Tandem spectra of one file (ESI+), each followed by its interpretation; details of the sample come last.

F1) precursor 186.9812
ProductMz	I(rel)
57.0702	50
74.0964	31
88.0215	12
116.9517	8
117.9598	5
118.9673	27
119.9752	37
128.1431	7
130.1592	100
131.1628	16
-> Formula: undetermined. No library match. Eluted at 475 s.

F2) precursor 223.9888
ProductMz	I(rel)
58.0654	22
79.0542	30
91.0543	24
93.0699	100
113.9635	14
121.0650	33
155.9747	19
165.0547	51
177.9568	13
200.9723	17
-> Reads as inorganic or metal-containing ion. A better scan would help confirm this. Confidence 0.78. Eluted at 476 s.

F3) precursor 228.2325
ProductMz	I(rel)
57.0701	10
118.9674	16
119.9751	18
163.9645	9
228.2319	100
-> Reads as inorganic or metal-containing ion. Confidence 0.80. Eluted at 474 s.

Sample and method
Source: Homo sapiens
Instrument: Q Exactive
Clinical group: cystic fibrosis
Title: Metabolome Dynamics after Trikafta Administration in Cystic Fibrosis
